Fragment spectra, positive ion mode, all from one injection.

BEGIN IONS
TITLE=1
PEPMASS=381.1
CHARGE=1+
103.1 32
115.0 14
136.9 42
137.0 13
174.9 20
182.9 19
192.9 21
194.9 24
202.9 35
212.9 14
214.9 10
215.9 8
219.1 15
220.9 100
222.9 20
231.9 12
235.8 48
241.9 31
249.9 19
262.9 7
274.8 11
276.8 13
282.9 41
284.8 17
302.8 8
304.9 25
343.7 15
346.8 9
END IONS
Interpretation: Reads as inorganic or metal-containing ion. RT = 218 s

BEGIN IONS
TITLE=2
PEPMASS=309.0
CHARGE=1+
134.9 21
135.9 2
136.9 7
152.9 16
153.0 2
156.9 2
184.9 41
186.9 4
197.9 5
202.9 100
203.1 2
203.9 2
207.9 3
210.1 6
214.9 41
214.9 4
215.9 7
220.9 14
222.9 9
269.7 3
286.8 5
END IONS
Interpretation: Reads as inorganic or metal-containing ion. RT = 218 s

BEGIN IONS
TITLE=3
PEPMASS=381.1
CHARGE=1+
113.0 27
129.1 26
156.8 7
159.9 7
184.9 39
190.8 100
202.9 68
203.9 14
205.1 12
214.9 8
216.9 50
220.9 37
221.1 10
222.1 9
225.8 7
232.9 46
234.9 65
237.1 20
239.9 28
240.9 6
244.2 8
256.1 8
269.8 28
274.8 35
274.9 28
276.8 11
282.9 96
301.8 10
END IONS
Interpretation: Reads as inorganic or metal-containing ion. RT = 221 s

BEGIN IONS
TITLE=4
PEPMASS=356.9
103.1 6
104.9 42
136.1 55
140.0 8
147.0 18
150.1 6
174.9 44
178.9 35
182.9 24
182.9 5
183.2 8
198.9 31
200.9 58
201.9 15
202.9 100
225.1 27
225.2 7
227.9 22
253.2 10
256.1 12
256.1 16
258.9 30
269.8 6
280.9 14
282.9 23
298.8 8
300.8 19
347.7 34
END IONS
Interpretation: Reads as inorganic or metal-containing ion. RT = 221 s

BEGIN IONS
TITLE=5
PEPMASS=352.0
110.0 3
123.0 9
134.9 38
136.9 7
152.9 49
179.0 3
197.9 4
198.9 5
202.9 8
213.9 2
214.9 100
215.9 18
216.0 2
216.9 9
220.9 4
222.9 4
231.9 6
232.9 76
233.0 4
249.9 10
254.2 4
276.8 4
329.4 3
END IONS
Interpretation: Reads as inorganic or metal-containing ion. RT = 224 s

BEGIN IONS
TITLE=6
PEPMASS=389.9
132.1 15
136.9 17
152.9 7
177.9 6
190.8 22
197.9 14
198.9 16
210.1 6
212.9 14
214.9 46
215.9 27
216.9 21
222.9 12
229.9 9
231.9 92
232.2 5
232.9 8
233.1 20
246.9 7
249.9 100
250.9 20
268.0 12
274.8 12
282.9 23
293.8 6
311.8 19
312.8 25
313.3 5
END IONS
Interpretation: Reads as inorganic or metal-containing ion. RT = 224 s

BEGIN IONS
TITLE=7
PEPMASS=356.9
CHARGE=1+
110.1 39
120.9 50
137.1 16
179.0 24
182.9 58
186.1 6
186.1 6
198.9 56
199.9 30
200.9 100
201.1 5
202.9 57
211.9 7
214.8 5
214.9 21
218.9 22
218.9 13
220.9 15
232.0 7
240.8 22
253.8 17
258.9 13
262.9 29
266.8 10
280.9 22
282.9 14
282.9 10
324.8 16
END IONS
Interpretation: Reads as inorganic or metal-containing ion. RT = 224 s

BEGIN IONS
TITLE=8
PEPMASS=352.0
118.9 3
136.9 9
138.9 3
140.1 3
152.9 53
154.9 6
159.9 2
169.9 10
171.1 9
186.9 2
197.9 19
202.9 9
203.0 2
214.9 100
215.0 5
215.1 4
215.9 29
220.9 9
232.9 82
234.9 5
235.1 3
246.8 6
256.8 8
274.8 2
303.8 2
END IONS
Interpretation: Reads as inorganic or metal-containing ion. RT = 227 s

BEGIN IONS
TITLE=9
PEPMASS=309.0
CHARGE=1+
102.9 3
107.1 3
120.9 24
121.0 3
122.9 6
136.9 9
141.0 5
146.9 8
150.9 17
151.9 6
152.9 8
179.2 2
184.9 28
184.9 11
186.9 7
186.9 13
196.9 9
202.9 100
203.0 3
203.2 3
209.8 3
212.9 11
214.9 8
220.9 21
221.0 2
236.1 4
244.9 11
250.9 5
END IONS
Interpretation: Reads as inorganic or metal-containing ion. RT = 227 s

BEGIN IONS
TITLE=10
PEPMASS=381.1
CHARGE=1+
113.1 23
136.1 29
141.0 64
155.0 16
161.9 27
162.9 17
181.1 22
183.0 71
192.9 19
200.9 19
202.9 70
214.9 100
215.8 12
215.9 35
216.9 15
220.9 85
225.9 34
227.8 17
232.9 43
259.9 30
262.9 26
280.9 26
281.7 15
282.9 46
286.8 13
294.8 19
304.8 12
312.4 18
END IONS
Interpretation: Reads as inorganic or metal-containing ion. RT = 227 s

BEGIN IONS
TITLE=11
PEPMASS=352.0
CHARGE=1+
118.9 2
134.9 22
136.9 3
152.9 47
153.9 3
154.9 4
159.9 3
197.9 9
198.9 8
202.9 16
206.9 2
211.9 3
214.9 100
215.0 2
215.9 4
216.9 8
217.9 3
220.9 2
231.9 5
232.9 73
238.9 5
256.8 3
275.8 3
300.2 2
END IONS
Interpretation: Reads as inorganic or metal-containing ion. RT = 230 s

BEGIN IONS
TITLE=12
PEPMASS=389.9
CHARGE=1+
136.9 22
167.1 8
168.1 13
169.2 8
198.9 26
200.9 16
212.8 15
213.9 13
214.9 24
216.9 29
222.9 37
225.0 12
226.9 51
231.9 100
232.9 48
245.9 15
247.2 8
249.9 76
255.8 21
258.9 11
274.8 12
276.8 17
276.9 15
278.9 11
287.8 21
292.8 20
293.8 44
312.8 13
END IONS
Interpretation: Reads as inorganic or metal-containing ion. RT = 230 s

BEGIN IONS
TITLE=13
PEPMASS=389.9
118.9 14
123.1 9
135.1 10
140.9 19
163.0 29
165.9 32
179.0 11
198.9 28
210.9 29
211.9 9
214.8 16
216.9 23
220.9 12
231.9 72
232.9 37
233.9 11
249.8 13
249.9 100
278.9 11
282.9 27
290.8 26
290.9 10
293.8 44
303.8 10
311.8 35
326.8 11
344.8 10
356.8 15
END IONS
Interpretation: Reads as inorganic or metal-containing ion. RT = 233 s

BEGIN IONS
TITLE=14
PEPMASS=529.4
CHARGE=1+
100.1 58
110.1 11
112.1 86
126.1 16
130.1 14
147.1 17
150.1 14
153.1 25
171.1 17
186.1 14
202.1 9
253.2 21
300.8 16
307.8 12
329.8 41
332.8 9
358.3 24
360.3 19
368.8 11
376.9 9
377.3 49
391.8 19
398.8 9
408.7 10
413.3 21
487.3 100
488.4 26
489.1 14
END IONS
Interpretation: The ion is C32H53N2O4+. This scan alone may not settle the call. RT = 236 s

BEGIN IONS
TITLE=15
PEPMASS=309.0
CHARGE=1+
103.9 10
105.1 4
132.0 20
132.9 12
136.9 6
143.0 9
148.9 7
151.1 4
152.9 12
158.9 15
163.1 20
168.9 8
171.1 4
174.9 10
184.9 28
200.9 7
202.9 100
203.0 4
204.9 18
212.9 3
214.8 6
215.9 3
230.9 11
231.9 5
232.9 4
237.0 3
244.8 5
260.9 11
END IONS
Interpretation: Reads as inorganic or metal-containing ion. RT = 236 s

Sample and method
Sample origin: Homo sapiens
MS platform: 6530 QTOF
Time: 0 h
Study: sildenafil human invitro metabolites as time
